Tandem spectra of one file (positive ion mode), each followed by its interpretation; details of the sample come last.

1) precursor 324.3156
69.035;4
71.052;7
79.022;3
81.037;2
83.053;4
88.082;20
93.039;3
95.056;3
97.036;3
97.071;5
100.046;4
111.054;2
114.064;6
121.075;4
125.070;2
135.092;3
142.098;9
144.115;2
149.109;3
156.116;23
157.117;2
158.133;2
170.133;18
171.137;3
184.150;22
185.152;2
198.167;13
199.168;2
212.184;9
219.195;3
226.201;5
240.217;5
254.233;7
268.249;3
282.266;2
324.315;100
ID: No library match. Formula: undetermined. Low-mass fragments fit 121.075 C7H9N2+. Observed at 302 s.

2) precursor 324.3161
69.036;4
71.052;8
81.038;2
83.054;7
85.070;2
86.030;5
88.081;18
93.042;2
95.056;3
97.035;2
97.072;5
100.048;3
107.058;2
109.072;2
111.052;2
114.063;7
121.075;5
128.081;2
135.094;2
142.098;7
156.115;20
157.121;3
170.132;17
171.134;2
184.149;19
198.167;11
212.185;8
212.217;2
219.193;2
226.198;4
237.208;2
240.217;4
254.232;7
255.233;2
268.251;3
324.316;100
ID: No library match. Formula: undetermined. Observed at 306 s.

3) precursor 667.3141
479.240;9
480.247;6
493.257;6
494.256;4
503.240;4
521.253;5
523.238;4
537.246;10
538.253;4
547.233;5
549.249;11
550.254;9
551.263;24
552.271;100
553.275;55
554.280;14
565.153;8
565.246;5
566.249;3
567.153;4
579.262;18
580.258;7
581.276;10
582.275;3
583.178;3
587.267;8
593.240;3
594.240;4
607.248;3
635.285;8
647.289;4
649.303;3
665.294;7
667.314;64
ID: Ion C38H43N4O7+, likely [M+H]+ of C38H42N4O7; structure open. Observed at 310 s.
Peak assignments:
667.314 precursor
635.285 C37H39N4O6+
581.276 C34H37N4O5+
552.271 C30H38N3O7+
551.263 C30H37N3O7+•
550.254 C30H36N3O7+
549.249 C33H33N4O4+
547.233 C33H31N4O4+
523.238 C36H31N2O2+

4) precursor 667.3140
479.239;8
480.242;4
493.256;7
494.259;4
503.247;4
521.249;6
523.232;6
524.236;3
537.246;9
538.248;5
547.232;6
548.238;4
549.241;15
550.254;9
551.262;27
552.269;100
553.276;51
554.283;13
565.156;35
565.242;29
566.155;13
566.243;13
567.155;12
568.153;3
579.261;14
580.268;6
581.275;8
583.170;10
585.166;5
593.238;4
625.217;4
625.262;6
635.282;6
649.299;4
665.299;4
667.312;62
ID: Ion C38H43N4O7+, likely [M+H]+ of C38H42N4O7; structure open. Observed at 313 s.
Peak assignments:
667.312 precursor
581.275 C34H37N4O5+
580.268 C36H38NO6+
553.276 C30H39N3O7+•
552.269 C30H38N3O7+
551.262 C30H37N3O7+•
550.254 C30H36N3O7+
549.241 C37H31N3O2+•
548.238 C30H34N3O7+
538.248 C36H32N3O2+
503.247 C37H31N2+

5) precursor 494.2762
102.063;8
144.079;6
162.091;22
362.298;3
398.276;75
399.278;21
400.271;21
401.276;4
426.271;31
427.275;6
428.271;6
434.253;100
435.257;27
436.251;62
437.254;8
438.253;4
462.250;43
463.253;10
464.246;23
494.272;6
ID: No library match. Formula: undetermined. Losses from the precursor: CH4O to 462.250, C2H4O2 to 434.253. Observed at 316 s.

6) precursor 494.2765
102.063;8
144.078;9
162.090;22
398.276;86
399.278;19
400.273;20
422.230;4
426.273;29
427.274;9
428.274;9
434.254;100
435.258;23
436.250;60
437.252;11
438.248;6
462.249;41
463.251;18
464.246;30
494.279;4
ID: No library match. Formula: undetermined. Losses from the precursor: CH4O to 462.249, C2H4O2 to 434.254. Observed at 317 s.

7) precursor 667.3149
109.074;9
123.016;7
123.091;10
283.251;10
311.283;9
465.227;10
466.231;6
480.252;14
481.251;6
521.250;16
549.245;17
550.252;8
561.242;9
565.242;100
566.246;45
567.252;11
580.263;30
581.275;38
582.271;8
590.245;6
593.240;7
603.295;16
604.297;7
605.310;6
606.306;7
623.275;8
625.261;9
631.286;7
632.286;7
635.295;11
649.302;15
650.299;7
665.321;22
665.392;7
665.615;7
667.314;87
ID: Tentative composition C38H43N4O7+. A better scan would help confirm this. Observed at 323 s.
Peak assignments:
667.314 precursor
649.302 C38H41N4O6+
623.275 C37H39N2O7+
603.295 C37H39N4O4+
593.240 C34H33N4O6+
581.275 C34H37N4O5+
567.252 C37H33N3O3+•
565.242 C33H33N4O5+
549.245 C30H35N3O7+•
521.250 C29H35N3O6+•
123.091 C7H11N2+

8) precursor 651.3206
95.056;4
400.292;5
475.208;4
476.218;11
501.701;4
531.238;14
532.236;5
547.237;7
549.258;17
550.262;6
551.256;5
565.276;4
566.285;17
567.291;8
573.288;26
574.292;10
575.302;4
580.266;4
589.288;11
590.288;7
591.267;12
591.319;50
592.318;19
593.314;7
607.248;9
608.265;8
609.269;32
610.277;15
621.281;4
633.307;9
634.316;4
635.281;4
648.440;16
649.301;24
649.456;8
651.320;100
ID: Tentative composition C38H43N4O6+. A better scan would help confirm this. Observed at 326 s.

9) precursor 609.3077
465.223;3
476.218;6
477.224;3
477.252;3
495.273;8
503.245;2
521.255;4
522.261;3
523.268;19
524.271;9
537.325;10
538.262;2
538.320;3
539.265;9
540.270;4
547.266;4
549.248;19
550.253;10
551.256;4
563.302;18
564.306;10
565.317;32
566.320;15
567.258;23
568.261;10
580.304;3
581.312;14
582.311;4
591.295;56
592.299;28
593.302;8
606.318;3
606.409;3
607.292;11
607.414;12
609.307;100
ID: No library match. Formula: undetermined. Losses from the precursor: H2O to 591.295, C3H6 to 567.258, CO2 to 565.317, CH2O2 to 563.302. Observed at 327 s.

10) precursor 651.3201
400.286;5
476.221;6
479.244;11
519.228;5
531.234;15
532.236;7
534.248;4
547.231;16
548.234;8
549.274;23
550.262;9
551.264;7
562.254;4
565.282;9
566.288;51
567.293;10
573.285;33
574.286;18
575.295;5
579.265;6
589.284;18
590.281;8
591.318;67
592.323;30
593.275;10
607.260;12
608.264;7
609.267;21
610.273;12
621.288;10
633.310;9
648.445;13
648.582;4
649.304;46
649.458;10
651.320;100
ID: Tentative composition C38H43N4O6+. A better scan would help confirm this. Observed at 327 s.

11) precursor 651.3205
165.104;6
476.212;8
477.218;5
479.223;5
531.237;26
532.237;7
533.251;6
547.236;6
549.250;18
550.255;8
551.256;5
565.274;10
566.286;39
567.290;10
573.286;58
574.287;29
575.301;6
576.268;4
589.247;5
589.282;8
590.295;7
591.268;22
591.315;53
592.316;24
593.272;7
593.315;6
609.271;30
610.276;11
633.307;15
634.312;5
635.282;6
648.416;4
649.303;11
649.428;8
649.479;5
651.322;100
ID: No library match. Formula: undetermined. Losses from the precursor: H2O to 633.307, C3H6 to 609.271. Observed at 329 s.

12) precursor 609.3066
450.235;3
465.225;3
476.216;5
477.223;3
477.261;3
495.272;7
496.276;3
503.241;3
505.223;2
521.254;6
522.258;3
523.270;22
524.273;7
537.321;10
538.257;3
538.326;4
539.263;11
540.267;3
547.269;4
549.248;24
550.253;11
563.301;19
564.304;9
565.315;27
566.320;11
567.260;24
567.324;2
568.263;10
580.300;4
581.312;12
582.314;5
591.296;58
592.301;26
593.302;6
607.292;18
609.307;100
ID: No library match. Candidate ion formulas, none certain: C27H49N2O11S+, score 0.10. Losses from the precursor: H2O to 591.296, C3H6 to 567.260, CO2 to 565.315, CH2O2 to 563.301. Observed at 330 s.

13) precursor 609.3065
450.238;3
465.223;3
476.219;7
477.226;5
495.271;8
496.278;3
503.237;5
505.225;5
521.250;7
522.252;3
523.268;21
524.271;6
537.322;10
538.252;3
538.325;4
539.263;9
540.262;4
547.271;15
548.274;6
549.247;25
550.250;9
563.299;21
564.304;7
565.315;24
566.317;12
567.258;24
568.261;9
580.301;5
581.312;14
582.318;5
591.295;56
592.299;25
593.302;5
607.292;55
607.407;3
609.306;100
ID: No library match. Formula: undetermined. Losses from the precursor: H2O to 591.295, C3H6 to 567.258, CO2 to 565.315, CH2O2 to 563.299. Observed at 331 s.

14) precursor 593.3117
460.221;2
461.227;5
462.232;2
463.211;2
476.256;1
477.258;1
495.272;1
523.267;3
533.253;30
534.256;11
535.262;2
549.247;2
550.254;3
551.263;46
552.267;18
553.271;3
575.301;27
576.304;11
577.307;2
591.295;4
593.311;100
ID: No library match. Candidate ion formulas, none certain: C27H49N2O10S+, score 0.49. Losses from the precursor: H2O to 575.301, C3H6 to 551.263. Observed at 333 s.

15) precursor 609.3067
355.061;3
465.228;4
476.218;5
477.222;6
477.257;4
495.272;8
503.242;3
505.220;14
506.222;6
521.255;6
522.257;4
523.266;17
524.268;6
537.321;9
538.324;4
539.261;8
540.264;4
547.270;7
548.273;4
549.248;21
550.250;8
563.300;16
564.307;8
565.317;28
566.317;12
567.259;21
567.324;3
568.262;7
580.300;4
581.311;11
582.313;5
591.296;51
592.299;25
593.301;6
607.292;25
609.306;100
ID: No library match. Formula: undetermined. Losses from the precursor: H2O to 591.296, C3H6 to 567.259, CO2 to 565.317, CH2O2 to 563.300. Observed at 333 s.

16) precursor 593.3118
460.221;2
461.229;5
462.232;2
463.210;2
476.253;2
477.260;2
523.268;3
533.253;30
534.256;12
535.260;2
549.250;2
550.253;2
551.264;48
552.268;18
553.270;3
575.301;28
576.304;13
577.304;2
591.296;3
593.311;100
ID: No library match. Candidate ion formulas, none certain: C27H49N2O10S+, score 0.27. Losses from the precursor: H2O to 575.301, C3H6 to 551.264. Observed at 335 s.

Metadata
Organism or sample type: Moorena bouillonii
Mass spectrometer: impact HD
Study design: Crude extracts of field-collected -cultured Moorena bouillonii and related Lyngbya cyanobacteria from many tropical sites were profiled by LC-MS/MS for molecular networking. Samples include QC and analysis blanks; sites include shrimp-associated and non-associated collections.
Setting: American Samoa
Material: cyanobacterial biomass
Latitude and longitude as deposited: 14.28 S, 170.72 W
Shrimp association: shrimp
Extract: dichloromethane-methanol (2:1)
Data set: Moorena bouillonii extracts
